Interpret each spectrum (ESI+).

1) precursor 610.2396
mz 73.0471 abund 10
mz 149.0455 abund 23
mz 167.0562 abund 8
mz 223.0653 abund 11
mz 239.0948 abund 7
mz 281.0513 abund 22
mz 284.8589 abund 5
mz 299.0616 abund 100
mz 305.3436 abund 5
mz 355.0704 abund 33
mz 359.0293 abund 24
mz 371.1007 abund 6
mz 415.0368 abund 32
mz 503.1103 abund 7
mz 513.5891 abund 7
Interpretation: By mass alone: 167.0562 C6H7N4O2+, 149.0455 C6H5N4O+. Formula: undetermined. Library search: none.

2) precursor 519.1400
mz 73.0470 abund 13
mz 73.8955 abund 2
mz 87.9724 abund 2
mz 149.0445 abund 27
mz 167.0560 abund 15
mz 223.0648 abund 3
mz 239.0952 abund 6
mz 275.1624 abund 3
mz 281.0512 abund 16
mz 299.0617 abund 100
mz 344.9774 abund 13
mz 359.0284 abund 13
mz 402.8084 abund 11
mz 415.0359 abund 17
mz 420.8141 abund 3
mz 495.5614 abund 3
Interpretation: By mass alone: 167.0560 C6H7N4O2+, 149.0445 C5H9O5+. Formula: undetermined. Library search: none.

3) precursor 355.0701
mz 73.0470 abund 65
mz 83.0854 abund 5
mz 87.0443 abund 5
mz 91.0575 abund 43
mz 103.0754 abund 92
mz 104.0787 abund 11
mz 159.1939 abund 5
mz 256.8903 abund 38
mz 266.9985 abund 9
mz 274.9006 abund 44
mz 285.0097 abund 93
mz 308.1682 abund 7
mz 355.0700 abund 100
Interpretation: By mass alone: 103.0754 C5H11O2+, 87.0443 C4H7O2+, 83.0854 C6H11+. Formula: undetermined. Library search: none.

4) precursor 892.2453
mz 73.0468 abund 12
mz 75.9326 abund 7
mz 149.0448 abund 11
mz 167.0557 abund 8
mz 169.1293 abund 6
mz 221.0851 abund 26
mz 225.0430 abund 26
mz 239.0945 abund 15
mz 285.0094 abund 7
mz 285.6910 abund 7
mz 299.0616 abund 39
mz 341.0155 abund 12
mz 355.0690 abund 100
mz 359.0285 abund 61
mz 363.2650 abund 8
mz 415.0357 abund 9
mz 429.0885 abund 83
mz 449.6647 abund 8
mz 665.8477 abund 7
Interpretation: Likely siloxane background ion. Estimated probability 0.95.

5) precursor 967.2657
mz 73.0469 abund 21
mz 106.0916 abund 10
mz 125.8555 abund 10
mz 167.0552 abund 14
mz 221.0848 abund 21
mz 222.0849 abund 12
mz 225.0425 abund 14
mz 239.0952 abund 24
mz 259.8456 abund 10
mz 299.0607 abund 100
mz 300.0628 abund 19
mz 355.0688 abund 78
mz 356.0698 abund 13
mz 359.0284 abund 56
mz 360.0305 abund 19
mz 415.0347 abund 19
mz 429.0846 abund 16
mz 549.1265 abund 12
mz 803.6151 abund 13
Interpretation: Likely siloxane background ion. Estimated probability 0.95.

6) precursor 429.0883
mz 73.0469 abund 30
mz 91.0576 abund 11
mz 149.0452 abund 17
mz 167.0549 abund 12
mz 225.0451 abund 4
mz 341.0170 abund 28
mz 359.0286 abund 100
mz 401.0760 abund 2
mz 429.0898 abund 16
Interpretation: Likely siloxane background ion. Estimated probability 0.95.

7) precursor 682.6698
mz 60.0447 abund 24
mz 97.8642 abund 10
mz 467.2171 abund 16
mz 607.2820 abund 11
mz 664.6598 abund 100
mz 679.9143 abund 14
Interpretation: Neutral losses: H2O to 664.6598. Formula candidates: C43H88NO4+, score 0.87. The first would be C43H87NO4 as [M+H]+. Assuming C43H88NO4+: main product ions: 664.6598 C43H86NO3+, 60.0447 C2H6NO+. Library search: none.

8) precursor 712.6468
mz 53.0363 abund 11
mz 57.0704 abund 12 "C4H9+"
mz 62.0422 abund 13
mz 71.0857 abund 14 "C5H11+"
mz 183.1749 abund 19 "C12H23O+"
mz 439.3792 abund 68 "C27H51O4+"
mz 467.4090 abund 69 "C29H55O4+"
mz 495.4444 abund 100
Interpretation: Ion formula C43H86NO6+; adduct and structure open. Likely class: Glycerolipids. Estimated probability 1.00.

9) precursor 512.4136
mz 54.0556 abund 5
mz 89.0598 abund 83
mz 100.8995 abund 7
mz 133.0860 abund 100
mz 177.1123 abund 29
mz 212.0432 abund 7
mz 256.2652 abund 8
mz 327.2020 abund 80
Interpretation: By mass alone: 133.0860 C6H13O3+, 89.0598 C4H9O2+. Formula: undetermined. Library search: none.

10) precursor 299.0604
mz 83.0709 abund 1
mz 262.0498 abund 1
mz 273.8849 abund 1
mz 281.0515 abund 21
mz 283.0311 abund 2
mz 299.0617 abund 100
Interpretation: Likely siloxane background ion. Estimated probability 0.95.

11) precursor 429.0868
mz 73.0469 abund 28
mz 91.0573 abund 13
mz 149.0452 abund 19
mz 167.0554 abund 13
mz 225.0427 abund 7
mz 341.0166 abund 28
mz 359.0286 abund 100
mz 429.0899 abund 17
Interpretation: Likely siloxane background ion. Estimated probability 0.95.

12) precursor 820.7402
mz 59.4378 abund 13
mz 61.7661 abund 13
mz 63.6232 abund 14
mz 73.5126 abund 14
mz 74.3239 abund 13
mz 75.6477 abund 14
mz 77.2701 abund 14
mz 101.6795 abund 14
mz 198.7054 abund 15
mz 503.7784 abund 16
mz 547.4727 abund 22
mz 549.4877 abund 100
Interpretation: Likely formula C51H94O6 ([M+NH4]+, ion C51H98NO6+). Some main peaks are unassigned, so the spectrum may be mixed.

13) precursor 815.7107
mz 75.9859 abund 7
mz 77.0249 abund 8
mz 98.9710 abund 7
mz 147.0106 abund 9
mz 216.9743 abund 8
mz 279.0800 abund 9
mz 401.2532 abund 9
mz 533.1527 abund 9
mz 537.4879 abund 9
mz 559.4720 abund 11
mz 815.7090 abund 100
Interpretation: Tentative composition C50H96NaO6+.

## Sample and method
Organism or sample type: Homo sapiens
Acquired on: Thermo Q Exactive Orbitrap
Preparation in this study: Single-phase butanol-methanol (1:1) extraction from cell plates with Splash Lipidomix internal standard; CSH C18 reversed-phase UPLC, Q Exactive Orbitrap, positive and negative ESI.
Material: LNCaP AI cells
Method: positive polarity, reversed-phase C18
Extract: butanol-methanol (1:1)
This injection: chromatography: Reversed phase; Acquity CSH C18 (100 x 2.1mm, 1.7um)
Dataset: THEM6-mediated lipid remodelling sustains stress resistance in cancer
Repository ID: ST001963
